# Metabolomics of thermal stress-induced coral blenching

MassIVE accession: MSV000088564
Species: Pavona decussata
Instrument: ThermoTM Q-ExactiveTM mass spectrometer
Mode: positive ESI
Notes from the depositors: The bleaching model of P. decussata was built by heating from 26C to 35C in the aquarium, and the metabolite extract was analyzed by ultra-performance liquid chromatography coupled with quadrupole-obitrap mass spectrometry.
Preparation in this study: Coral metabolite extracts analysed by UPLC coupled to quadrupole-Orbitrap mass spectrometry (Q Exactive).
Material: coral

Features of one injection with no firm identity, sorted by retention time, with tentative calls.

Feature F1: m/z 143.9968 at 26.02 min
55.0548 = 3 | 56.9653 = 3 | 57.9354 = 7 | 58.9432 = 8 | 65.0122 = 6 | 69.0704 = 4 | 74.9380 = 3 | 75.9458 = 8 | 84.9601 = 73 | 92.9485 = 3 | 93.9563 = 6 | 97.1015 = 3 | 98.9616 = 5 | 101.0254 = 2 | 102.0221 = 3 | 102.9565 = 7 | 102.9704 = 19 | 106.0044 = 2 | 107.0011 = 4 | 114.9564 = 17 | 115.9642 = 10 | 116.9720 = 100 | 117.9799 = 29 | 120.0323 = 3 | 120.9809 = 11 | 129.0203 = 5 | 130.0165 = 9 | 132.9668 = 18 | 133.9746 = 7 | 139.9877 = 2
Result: Likely inorganic or metal-containing ion.

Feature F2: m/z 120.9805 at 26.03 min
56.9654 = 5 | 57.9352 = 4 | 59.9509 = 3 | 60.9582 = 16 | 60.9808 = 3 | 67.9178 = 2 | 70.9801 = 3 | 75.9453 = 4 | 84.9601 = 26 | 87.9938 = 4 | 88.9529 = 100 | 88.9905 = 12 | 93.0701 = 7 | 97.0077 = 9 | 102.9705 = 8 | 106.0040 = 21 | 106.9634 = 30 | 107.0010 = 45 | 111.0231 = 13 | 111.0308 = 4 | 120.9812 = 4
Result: Precursor loses 2 H2O to 84.9601.

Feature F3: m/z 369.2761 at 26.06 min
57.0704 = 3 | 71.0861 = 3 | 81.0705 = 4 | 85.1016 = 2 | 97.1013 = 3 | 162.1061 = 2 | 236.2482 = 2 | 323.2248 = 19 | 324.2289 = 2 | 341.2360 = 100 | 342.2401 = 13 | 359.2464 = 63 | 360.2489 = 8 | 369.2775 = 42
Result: Composition C23H38NaO2+; not identified further. Another ion of the same compound would help confirm this. Much of the strong signal is not assigned to this ion.

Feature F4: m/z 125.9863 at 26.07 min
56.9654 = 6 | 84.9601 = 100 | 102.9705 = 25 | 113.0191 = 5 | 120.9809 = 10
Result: Probably not a sample metabolite as such: calcium adduct ion, CaC3H4NO2+.

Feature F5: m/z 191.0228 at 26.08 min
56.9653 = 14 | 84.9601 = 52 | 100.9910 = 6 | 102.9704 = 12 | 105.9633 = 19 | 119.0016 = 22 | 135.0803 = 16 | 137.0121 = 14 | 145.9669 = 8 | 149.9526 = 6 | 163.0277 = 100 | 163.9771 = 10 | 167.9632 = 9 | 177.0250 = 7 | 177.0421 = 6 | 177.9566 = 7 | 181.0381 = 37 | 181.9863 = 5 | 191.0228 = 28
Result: Probably not a sample metabolite as such: calcium adduct ion, CaC5H11O5+.

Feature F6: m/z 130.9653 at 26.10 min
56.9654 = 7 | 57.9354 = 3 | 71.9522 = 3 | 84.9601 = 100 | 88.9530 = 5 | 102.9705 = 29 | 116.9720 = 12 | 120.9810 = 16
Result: Likely inorganic or metal-containing ion.

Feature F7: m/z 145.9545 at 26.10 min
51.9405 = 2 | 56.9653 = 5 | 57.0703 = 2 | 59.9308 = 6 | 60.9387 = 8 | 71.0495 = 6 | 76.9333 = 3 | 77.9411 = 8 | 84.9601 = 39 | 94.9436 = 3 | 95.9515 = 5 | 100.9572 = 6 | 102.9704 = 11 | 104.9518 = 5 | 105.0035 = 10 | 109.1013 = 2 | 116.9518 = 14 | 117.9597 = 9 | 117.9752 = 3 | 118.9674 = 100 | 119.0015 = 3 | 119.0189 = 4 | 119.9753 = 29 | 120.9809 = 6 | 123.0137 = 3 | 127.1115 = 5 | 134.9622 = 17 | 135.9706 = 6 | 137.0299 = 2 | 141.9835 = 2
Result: Likely inorganic or metal-containing ion.

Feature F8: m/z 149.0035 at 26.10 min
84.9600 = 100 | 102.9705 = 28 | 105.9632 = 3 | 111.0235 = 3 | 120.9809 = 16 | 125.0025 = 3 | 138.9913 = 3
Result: Likely inorganic or metal-containing ion.
